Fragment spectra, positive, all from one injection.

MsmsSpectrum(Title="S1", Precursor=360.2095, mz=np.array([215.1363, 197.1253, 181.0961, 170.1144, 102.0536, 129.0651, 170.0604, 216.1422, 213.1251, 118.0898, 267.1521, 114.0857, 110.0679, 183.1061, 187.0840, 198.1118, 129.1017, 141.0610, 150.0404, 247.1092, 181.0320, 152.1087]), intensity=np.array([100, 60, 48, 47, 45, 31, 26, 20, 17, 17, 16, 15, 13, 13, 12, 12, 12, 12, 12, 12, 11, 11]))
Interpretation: Tentative composition C16H30N3O6+. This scan alone may not settle the call. Retention 124 s.

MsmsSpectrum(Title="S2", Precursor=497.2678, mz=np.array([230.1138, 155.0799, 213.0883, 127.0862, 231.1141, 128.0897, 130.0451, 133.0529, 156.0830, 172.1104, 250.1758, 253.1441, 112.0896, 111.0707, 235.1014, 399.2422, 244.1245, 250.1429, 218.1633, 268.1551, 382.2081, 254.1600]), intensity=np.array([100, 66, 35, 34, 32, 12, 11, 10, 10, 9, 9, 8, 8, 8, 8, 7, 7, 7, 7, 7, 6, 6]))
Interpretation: [M+H]+ of C22H36N6O7; a weak lead is CCC(C)C(NC(=O)C1CCCN1C(=O)CN)C(=O)N1CCCC1C(=O)NC(CC(N)=O)C(=O)O or something close to it. This scan alone may not settle the call. Retention 128 s.
Peaks: 382.2081 C17H28N5O5+ | 250.1758 C10H24N3O4+ | 250.1429 C14H20NO3+ | 244.1245 C5H18N5O6+ | 231.1141 C13H15N2O2+ | 230.1138 C9H16N3O4+ | 127.0862 C6H11N2O+
Chance of each structure for C22H36N6O7 [M+H]+: 0.30 CCC(C)C(NC(=O)C1CCCN1C(=O)CN)C(=O)N1CCCC1C(=O)NC(CC(N)=O)C(=O)O | 0.09 CC(C)CC(NC(=O)C1CCCN1C(=O)CN)C(=O)N1CCCC1C(=O)NC(CC(N)=O)C(=O)O (in silico) | 0.61 not listed

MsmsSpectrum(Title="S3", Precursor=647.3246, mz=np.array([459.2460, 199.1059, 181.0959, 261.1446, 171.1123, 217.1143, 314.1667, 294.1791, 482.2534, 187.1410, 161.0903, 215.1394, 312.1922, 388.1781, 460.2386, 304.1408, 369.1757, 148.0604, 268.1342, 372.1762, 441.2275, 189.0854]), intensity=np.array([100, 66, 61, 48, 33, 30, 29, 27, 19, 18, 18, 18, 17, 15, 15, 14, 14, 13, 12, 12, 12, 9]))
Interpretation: C27H47N6O12+; most likely C27H46N6O12 as [M+H]+. No structure assigned. This scan alone may not settle the call. Retention 144 s.
Peaks: 372.1762 C16H26N3O7+ | 312.1922 C15H26N3O4+ | 268.1342 C17H18NO2+ | 215.1394 C10H19N2O3+ | 171.1123 C8H15N2O2+ | 148.0604 C5H10NO4+

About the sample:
Source: Vibrio coralliilyticus
Instrument: maXis
Sample: setting: 20 °C; method: C18 reversed phase, ESI positive, maXis Q-TOF; material: bacterial culture; treatment: monoculture
Study: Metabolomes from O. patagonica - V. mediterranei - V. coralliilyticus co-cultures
